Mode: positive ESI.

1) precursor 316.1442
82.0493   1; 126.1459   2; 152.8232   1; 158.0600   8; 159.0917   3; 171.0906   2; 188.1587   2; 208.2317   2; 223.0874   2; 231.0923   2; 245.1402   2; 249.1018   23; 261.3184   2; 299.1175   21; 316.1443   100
Composition C20H18N3O+; not identified further. Eluted at 7.1 min.

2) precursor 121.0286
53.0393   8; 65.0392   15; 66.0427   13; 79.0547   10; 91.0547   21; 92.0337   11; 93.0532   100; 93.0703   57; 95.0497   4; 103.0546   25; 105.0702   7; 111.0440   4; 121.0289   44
Best ion formula, uncertain: C7H5O2+. This spectrum alone may not be enough to confirm it. Eluted at 7.1 min.

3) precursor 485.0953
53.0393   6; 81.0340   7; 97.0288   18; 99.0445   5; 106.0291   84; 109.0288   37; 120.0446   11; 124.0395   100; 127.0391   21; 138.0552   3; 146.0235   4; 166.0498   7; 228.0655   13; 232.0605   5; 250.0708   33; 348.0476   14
Best ion formula, uncertain: C19H22N2O11P+. Estimated probability 0.55. Eluted at 7.1 min.
Possible structures for C19H21N2O11P [M+H]+ (probability): angl#10, Nc1ccccc1C(=O)OC1OC(COC(=O)c2cccnc2)C(O)C(OP(=O)(O)O)C1O: 29%; angl#101, Nc1ccccc1C(=O)OC1OC(CO)C(O)C(OP(=O)(O)O)C1OC(=O)c1cccnc1: 9%; something else: 62%
Peaks: m/z 53.0393 C4H5+; m/z 81.0340 C5H5O+; m/z 97.0288 C5H5O2+; m/z 99.0445 C5H7O2+; m/z 106.0291 C6H4NO+; m/z 109.0288 C6H5O2+; m/z 120.0446 C7H6NO+; m/z 124.0395 C6H6NO2+; m/z 127.0391 C6H7O3+; m/z 166.0498 C8H8NO3+; m/z 228.0655 C13H10NO3+; m/z 232.0605 C12H10NO4+

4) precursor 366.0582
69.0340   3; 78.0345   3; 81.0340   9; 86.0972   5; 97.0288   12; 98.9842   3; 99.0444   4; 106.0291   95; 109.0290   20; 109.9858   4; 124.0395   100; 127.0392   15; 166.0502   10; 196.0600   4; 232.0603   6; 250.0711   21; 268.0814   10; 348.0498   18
Best ion formula, uncertain: C12H17NO10P+. Another ion of the same compound would help confirm this. Estimated probability 0.86. Eluted at 7.2 min.
Peaks: m/z 81.0340 C5H5O+; m/z 86.0972 C5H12N+; m/z 97.0288 C5H5O2+; m/z 99.0444 C5H7O2+; m/z 106.0291 C6H4NO+; m/z 109.0290 C6H5O2+; m/z 124.0395 C6H6NO2+; m/z 127.0392 C6H7O3+; m/z 166.0502 C8H8NO3+; m/z 348.0498 C12H15NO9P+ (H2O lost)

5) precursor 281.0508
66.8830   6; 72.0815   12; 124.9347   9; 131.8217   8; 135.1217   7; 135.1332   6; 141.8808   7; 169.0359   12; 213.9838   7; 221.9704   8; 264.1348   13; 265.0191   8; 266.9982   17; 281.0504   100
Reads as siloxane background ion. A better scan would help confirm this. Estimated probability 0.93. Eluted at 7.2 min.

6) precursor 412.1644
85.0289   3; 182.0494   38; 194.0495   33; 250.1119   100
Likely formula C17H25N5O5S ([M+H]+, ion C17H26N5O5S+). Likely class: Purine nucleosides. Estimated probability 0.88. Eluted at 7.2 min.
Possible structures for C17H25N5O5S [M+H]+ (probability): CSc1nc(NCC=C(C)C)c2ncn(C3OC(CO)C(O)C(O)C3O)c2n1 (in silico): 21%; something else: 79%
Peaks: m/z 250.1119 C10H20NO4S+ (C7H6N4O lost)

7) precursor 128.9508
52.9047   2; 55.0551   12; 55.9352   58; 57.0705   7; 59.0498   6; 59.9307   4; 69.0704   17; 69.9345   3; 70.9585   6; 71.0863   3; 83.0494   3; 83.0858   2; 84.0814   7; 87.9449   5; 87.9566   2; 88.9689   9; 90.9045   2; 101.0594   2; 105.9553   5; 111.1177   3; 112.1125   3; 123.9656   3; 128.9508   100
Reads as inorganic or metal-containing ion. Estimated probability 0.80. Eluted at 7.2 min.

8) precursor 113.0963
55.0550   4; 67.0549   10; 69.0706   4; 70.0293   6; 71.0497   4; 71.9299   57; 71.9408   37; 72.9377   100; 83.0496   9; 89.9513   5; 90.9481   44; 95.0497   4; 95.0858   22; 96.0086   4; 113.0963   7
Best ion formula, uncertain: C7H13O+. Much of the strong signal is not assigned to this ion. Eluted at 7.2 min.

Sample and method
Organism or sample type: Caenorhabditis elegans
Instrument: Q Exactive HF
Preparation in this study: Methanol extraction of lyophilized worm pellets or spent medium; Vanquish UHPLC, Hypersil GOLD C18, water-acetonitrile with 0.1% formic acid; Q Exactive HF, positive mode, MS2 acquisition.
Run details: method: MS2 acquisition: top5; genotype: wild type (N2); material: worm body (endo-metabolome)
Project: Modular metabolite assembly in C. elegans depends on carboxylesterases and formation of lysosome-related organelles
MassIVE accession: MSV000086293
